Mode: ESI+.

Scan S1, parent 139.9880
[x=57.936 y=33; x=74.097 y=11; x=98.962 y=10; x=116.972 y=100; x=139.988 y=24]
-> Likely inorganic or metal-containing ion. A better scan would help confirm this. RT 6.6 min.

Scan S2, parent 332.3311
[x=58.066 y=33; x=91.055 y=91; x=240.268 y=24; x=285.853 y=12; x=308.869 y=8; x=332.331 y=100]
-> Tentatively Benzyl-dimethyl-tetradecylammonium, CCCCCCCCCCCCCC[N+](C)(C)Cc1ccccc1 or a related isomer (C23H42N, [M]+). RT 6.8 min.
Candidates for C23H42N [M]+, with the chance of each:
- 0.65 Benzyl-dimethyl-tetradecylammonium, CCCCCCCCCCCCCC[N+](C)(C)Cc1ccccc1
- 0.35 something else
Fragment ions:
- m/z 58.066 C3H8N+
- m/z 91.055 C7H7+
- m/z 240.268 C16H34N+
- m/z 332.331 C23H42N+ precursor

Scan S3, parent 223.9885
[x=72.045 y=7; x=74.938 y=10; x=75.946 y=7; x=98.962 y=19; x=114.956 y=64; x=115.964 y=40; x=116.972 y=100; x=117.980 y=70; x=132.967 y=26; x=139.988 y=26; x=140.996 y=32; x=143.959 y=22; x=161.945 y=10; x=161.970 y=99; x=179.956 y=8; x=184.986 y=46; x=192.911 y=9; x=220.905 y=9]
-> Likely inorganic or metal-containing ion. RT 6.5 min.

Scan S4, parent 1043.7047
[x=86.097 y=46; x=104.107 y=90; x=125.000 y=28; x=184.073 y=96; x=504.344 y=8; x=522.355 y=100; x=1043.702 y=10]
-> Composition C52H105N2O14P2+; not identified further. RT 6.7 min.
Fragment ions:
- m/z 86.097 C5H12N+
- m/z 104.107 C5H14NO+
- m/z 125.000 C2H6O4P+
- m/z 184.073 C5H15NO4P+
- m/z 504.344 C26H51NO6P+
- m/z 1043.702 C52H105N2O14P2+ precursor

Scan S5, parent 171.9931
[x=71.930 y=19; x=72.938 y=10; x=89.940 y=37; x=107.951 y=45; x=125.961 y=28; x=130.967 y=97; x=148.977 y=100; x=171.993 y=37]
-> Likely inorganic or metal-containing ion. RT 6.8 min.

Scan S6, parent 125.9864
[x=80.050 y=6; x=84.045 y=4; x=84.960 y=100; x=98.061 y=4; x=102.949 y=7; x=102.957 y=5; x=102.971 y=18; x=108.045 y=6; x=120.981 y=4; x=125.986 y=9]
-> Probably not a sample metabolite as such: calcium adduct ion, CaC3H4NO2+. RT 6.7 min.

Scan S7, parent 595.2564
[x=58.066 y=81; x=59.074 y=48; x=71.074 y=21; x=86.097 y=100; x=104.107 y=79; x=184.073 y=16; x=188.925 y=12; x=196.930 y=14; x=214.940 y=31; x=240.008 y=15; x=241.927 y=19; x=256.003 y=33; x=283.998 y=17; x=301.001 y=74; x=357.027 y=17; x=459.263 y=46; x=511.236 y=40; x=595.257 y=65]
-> By mass alone: 104.107 C5H14NO+, 86.097 C5H12N+, 58.066 C3H8N+. RT 6.6 min.

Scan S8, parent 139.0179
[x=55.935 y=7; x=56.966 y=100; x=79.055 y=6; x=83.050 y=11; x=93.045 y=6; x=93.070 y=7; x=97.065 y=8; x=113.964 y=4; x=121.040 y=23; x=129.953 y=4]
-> Probably not a sample metabolite as such: calcium adduct ion, CaC4H7N2O+. A better scan would help confirm this. RT 6.6 min.

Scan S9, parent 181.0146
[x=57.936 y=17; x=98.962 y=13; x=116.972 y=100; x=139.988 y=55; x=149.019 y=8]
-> Likely inorganic or metal-containing ion. RT 6.6 min.

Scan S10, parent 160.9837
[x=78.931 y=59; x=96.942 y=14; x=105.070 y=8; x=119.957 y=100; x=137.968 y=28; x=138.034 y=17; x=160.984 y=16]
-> Likely inorganic or metal-containing ion. RT 6.9 min.

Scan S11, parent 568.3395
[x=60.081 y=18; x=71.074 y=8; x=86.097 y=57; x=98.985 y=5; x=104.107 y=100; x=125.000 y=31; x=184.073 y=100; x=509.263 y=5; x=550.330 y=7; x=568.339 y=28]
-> A weak lead: LPC 22:6, C30H50NO7P, [M+H]+. RT 6.5 min.
Fragment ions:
- m/z 60.081 C3H10N+
- m/z 86.097 C5H12N+
- m/z 98.985 H4O4P+
- m/z 104.107 C5H14NO+
- m/z 125.000 C2H6O4P+
- m/z 184.073 C5H15NO4P+
- m/z 550.330 C30H49NO6P+
- m/z 568.339 C30H51NO7P+ precursor

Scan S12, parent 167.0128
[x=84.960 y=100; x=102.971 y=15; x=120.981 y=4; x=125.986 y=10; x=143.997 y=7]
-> Likely inorganic or metal-containing ion. RT 6.4 min.

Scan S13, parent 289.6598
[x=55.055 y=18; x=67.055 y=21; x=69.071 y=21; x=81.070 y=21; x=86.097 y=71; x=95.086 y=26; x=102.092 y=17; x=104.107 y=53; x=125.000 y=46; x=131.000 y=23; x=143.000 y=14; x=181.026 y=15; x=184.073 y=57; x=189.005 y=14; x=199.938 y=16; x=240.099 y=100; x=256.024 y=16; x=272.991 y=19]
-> By mass alone: 86.097 C5H12N+, 81.070 C6H9+, 69.071 C5H9+, 67.055 C5H7+, 55.055 C4H7+. RT 6.8 min.

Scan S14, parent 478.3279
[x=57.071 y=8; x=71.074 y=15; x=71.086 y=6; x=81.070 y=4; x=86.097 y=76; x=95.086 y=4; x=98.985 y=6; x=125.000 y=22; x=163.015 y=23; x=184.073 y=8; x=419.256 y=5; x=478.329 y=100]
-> Probably LPC 16:0, C24H50NO7P, as [M+H-H2O]+. RT 6.6 min.
Fragment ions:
- m/z 57.071 C4H9+
- m/z 71.086 C5H11+
- m/z 81.070 C6H9+
- m/z 86.097 C5H12N+
- m/z 95.086 C7H11+
- m/z 98.985 H4O4P+
- m/z 125.000 C2H6O4P+
- m/z 163.015 C5H8O4P+
- m/z 184.073 C5H15NO4P+
- m/z 419.256 C21H40O6P+
- m/z 478.329 C24H49NO6P+ precursor

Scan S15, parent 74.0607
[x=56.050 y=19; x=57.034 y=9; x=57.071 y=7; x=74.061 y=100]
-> Best ion formula, uncertain: C3H8NO+. RT 6.6 min.
Candidates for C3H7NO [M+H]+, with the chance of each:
- 0.15 2-aminoprop-2-en-1-ol, C=C(N)CO
- 0.11 N-Methylacetamide, CNC(C)=O
- 0.09 Propanamide, CCC(N)=O
- 0.08 3-aminoprop-2-en-1-ol, NC=CCO
- 0.07 Aminoacetone, CC(=O)CN
- 0.50 something else
Fragment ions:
- m/z 56.050 C3H6N+
- m/z 57.034 C3H5O+
- m/z 74.061 C3H8NO+ precursor

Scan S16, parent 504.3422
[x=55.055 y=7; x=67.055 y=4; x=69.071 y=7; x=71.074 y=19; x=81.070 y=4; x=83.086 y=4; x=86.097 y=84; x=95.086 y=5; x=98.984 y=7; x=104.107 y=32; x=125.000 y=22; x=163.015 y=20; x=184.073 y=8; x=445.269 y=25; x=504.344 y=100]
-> A weak lead: LPC O-16:0, C24H52NO6P, [M+Na]+. This ion alone may not settle the call. RT 6.7 min.
Fragment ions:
- m/z 55.055 C4H7+
- m/z 67.055 C5H7+
- m/z 69.071 C5H9+
- m/z 81.070 C6H9+
- m/z 83.086 C6H11+
- m/z 86.097 C5H12N+
- m/z 95.086 C7H11+
- m/z 104.107 C5H14NO+
- m/z 445.269 C21H43NaO6P+
- m/z 504.344 C24H52NNaO6P+ precursor

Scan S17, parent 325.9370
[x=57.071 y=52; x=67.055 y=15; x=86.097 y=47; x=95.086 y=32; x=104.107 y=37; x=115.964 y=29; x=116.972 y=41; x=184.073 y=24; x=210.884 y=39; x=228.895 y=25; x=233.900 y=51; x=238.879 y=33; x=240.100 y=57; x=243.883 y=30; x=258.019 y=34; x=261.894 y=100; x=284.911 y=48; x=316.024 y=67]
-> Likely inorganic or metal-containing ion. A better scan would help confirm this. RT 6.8 min.

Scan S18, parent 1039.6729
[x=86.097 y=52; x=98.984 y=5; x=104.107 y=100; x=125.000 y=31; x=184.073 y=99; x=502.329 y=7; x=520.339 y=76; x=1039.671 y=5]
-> Best ion formula, uncertain: C52H101N2O14P2+. RT 6.4 min.
Fragment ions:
- m/z 86.097 C5H12N+
- m/z 98.984 H4O4P+
- m/z 104.107 C5H14NO+
- m/z 125.000 C2H6O4P+
- m/z 184.073 C5H15NO4P+
- m/z 1039.671 C52H101N2O14P2+ precursor

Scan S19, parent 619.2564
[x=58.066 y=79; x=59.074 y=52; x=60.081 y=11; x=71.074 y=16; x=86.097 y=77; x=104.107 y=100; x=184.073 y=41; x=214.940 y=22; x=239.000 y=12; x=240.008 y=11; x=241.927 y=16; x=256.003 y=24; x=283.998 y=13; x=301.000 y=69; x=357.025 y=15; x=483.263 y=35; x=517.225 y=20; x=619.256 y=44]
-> By mass alone: 104.107 C5H14NO+, 86.097 C5H12N+, 60.081 C3H10N+, 58.066 C3H8N+. RT 6.4 min.

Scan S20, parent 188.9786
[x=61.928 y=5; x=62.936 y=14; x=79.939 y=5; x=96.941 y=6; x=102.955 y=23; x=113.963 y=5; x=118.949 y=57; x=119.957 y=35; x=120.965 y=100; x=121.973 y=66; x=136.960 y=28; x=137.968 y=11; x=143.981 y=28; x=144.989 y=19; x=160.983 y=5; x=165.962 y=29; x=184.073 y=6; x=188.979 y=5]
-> Likely inorganic or metal-containing ion. RT 6.8 min.

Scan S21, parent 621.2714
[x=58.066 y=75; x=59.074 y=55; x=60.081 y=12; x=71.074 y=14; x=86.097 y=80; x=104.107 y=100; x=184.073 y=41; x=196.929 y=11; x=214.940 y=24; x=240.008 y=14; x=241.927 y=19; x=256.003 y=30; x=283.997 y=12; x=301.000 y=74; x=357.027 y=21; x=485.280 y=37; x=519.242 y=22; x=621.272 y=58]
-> By mass alone: 104.107 C5H14NO+, 86.097 C5H12N+, 60.081 C3H10N+, 58.066 C3H8N+. RT 6.7 min.

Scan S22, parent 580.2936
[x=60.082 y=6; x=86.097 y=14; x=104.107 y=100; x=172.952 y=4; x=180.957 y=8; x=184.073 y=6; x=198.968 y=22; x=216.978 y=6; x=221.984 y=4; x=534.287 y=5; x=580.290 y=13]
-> Candidate ion formulas, none certain: C28H47NNaO8S+, score 0.15. By mass alone: 104.107 C5H14NO+, 86.097 C5H12N+, 60.082 C3H10N+. RT 6.6 min.

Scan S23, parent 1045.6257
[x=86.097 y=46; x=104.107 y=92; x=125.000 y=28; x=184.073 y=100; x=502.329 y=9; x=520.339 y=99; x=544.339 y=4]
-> By mass alone: 104.107 C5H14NO+, 86.097 C5H12N+. RT 6.4 min.

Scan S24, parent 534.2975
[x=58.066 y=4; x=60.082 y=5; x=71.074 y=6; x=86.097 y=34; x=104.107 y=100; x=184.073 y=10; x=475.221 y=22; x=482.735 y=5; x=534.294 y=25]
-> Probably LPC 16:0, C24H50NO7P, as [M+K]+. RT 6.6 min.
Fragment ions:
- m/z 58.066 C3H8N+
- m/z 60.082 C3H10N+
- m/z 86.097 C5H12N+
- m/z 104.107 C5H14NO+
- m/z 534.294 C24H50KNO7P+ precursor

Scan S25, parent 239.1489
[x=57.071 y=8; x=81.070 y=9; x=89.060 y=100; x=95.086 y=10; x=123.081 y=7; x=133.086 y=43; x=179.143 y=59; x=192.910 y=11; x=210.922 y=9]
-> [M+H]+ of C10H22O6, probably pentaethylene glycol, OCCOCCOCCOCCOCCO. RT 6.7 min.
Candidates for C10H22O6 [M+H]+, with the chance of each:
- 0.74 pentaethylene glycol, OCCOCCOCCOCCOCCO
- 0.26 something else
Fragment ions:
- m/z 57.071 C4H9+
- m/z 81.070 C6H9+
- m/z 89.060 C4H9O2+
- m/z 95.086 C7H11+
- m/z 123.081 C8H11O+
- m/z 133.086 C6H13O3+

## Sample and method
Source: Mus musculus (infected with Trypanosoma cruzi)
MS platform: Q Exactive
Material: blood plasma
Extract: methanol (100%)
Latitude and longitude as deposited: 35.19 N, 97.44 W
Treatment: vehicle
Method: polar C18, positive mode, Q Exactive
Health: chronic Chagas disease
Dataset: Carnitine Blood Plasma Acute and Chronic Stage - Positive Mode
